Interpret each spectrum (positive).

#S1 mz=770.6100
262.2527  10000 = C18H32N+
184.0733  2808 = C9H12O4+•
485.2873  1666
572.5402  1091 = C38H70NO2+
81.0701  1038 = C6H9+
486.2906  998
250.2528  743 = C17H32N+
95.0858  717 = C7H11+
121.1013  690
280.2631  670 = C18H34NO+
107.0856  645 = C8H11+
263.2572  611
93.0699  569 = C7H9+
590.5514  546 = C38H72NO3+
67.0546  507 = C5H7+
133.1010  500
135.1170  469 = C10H15+
109.1012  465 = C8H13+
119.0854  424 = C9H11+
79.0542  420 = C6H7+
245.2261  411 = C18H29+
487.3009  396
Call: Tentative composition C44H84NO9+. A better scan would help confirm this. It comes off at 441 s.

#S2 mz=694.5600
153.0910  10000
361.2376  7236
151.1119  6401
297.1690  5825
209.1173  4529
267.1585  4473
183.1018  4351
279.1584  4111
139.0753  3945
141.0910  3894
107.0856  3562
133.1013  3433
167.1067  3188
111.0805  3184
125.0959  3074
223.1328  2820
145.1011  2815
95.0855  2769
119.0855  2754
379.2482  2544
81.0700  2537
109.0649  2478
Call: Ranked ion formulas (unconfirmed): C41H76NO7+ (100% of fragment height). If right, neutral C41H75NO7, [M+H]+. If C41H76NO7+: fragment formulas: 379.2482 C22H35O5+, 361.2376 C22H33O4+, 297.1690 C16H25O5+, 279.1584 C16H23O4+, 267.1585 C15H23O4+, 223.1328 C13H19O3+, 209.1173 C12H17O3+, 183.1018 C10H15O3+, 167.1067 C10H15O2+, 145.1011 C11H13+, 141.0910 C8H13O2+, 139.0753 C8H11O2+, 119.0855 C9H11+, 111.0805 C7H11O+, 109.0649 C7H9O+, 107.0856 C8H11+, 95.0855 C7H11+, 81.0700 C6H9+. It comes off at 442 s.

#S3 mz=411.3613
411.3623  10000 = C29H47O+ (precursor)
369.3925  4424
81.0701  2073 = C6H9+
370.3958  961
95.0857  754 = C7H11+
83.0856  668 = C6H11+
57.0704  603 = C4H9+
71.0859  572 = C5H11+
69.0702  567 = C5H9+
97.1012  524 = C7H13+
109.1011  465 = C8H13+
135.1167  463 = C10H15+
107.0854  454 = C8H11+
85.1012  390 = C6H13+
157.1011  384 = C12H13+
88.0759  372
163.1482  335 = C12H19+
107.0491  312 = C7H7O+
368.3903  300
93.0701  289 = C7H9+
393.4075  282
149.1329  278 = C11H17+
Call: Likely formula C29H46O ([M+H]+, ion C29H47O+). Class: Steroids and steroid derivatives. It comes off at 442 s.
Ranked candidates: 0.32 Stigmasta-3,5-dien-7-one, CCC(CCC(C)C1CCC2C3C(=O)C=C4C=CCCC4(C)C3CCC12C)C(C)C as [M+H]+ | 0.06 CCC(CCC(C)C1CCC2C3C(=O)C=C4CC(O)CCC4(C)C3CCC12C)C(C)C as [M+H-H2O]+ | 0.04 Stigmasta-4,6-dien-3-one, CCC(CCC(C)C1CCC2C3C=CC4=CC(=O)CCC4(C)C3CCC12C)C(C)C as [M+H]+ | 0.58 something else

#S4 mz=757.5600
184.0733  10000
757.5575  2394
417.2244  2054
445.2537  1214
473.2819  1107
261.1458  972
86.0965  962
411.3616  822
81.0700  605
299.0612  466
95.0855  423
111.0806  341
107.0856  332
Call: Low-mass fragments fit 86.0965 C5H12N+, 81.0700 C6H9+. It comes off at 442 s.

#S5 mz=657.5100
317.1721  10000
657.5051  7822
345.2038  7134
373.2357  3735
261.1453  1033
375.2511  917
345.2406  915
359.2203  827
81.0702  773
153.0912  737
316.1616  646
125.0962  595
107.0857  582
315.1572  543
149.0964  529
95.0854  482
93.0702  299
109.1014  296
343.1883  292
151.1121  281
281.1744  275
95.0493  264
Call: Low-mass fragments fit 107.0857 C8H11+, 81.0702 C6H9+. It comes off at 443 s.

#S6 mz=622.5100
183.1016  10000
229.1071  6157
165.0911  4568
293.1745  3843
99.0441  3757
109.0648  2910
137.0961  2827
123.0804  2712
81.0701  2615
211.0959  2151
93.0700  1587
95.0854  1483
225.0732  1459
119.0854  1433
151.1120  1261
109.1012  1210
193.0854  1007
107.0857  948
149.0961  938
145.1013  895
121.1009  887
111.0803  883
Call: Low-mass fragments fit 145.1013 C11H13+, 119.0854 C9H11+, 109.1012 C8H13+, 107.0857 C8H11+, 95.0854 C7H11+, 93.0700 C7H9+, 81.0701 C6H9+. It comes off at 443 s.

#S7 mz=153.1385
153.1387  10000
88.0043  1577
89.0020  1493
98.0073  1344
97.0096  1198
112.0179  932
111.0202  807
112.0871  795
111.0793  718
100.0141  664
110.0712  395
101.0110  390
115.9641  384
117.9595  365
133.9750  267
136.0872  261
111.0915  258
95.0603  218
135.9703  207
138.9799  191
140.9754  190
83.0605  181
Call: Composition C9H17N2+; not identified further. A better scan would help confirm this. It comes off at 444 s.

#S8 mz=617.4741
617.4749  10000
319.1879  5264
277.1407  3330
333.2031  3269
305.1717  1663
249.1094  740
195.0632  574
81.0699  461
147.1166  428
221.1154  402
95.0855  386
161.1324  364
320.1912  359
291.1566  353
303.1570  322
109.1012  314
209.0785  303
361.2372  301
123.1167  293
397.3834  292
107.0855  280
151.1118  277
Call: Low-mass fragments fit 161.1324 C12H17+, 147.1166 C11H15+, 123.1167 C9H15+, 109.1012 C8H13+, 107.0855 C8H11+, 95.0855 C7H11+, 81.0699 C6H9+. Ranked ion formulas (unconfirmed): C36H66NaO6+ (93% of fragment height). It comes off at 444 s.

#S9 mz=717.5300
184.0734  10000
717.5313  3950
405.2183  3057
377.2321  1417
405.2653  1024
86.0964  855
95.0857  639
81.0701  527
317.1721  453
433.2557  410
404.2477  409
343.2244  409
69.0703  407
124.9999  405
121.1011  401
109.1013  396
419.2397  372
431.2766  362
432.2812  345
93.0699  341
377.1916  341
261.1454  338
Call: Low-mass fragments fit 95.0857 C7H11+, 86.0964 C5H12N+, 81.0701 C6H9+. It comes off at 444 s.

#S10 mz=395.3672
395.3676  10000 = C29H47+ (precursor)
159.1170  6543 = C12H15+
81.0701  6504 = C6H9+
145.1012  6211 = C11H13+
95.0856  3901 = C7H11+
133.1012  3694
147.1167  3494 = C11H15+
69.0702  3054 = C5H9+
57.0704  2969 = C4H9+
71.0858  2808 = C5H11+
109.1012  2205 = C8H13+
107.0856  2181 = C8H11+
85.1013  2114 = C6H13+
97.1012  1993 = C7H13+
105.0698  1924 = C8H9+
83.0857  1816 = C6H11+
173.1324  1808 = C13H17+
131.0854  1715 = C10H11+
93.0700  1637 = C7H9+
111.1168  1531 = C8H15+
161.1325  1376 = C12H17+
123.1168  1370 = C9H15+
Call: Likely formula C29H50O2 ([M+H-2H2O]+, ion C29H47+). It comes off at 445 s.

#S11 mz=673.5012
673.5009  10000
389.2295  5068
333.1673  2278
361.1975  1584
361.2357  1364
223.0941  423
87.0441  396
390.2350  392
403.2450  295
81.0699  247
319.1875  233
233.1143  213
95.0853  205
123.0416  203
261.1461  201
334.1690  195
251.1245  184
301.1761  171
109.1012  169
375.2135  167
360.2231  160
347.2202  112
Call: Low-mass fragments fit 87.0441 C4H7O2+. Ranked ion formulas (unconfirmed): C39H70NaO7+ (93% of fragment height). It comes off at 445 s.

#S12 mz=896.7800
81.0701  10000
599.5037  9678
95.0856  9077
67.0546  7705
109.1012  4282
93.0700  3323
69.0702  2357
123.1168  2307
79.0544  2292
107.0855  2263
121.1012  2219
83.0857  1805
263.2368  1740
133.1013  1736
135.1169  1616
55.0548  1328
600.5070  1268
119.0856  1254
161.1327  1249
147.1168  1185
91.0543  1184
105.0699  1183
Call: Tentative composition C56H104NaO6+. It comes off at 446 s.

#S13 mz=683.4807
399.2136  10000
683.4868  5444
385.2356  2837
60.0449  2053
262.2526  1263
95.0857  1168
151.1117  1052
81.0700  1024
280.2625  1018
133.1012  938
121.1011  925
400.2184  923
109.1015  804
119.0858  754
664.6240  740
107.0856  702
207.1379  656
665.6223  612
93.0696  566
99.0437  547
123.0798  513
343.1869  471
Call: Low-mass fragments fit 119.0858 C9H11+, 109.1015 C8H13+, 107.0856 C8H11+, 95.0857 C7H11+, 93.0696 C7H9+, 81.0700 C6H9+, 60.0449 C2H6NO+. It comes off at 446 s.

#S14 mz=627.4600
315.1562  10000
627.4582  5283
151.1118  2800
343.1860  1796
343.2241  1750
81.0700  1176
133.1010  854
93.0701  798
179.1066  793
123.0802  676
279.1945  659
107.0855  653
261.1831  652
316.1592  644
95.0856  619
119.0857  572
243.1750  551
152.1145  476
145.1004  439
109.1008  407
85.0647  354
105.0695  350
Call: Low-mass fragments fit 119.0857 C9H11+, 107.0855 C8H11+, 95.0856 C7H11+, 93.0701 C7H9+, 81.0700 C6H9+. It comes off at 446 s.

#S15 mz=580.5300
262.2527  10000 = C18H32N+
280.2631  1090 = C18H34NO+
250.2528  1054 = C17H32N+
81.0699  867 = C6H9+
95.0856  844 = C7H11+
121.1011  702
94.0653  607 = C6H8N+
93.0700  585 = C7H9+
133.1012  579
67.0546  536 = C5H7+
119.0856  531 = C9H11+
109.1013  519 = C8H13+
69.0702  494 = C5H9+
107.0854  483 = C8H11+
135.1168  481 = C10H15+
79.0544  476 = C6H7+
263.2567  458
562.5229  403
283.1676  382
57.0704  348
83.0858  343
544.5060  336
Call: Likely formula C36H69NO4 ([M+H]+, ion C36H70NO4+). It comes off at 447 s.

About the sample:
Organism or sample type: Homo sapiens
Acquired on: Q Exactive
This injection: extract: ethanol-water (9:1); material: oral cavity; method: C18 positive ESI, Q Exactive; clinical group: healthy
Project: Amerindians UrbanizationGradient
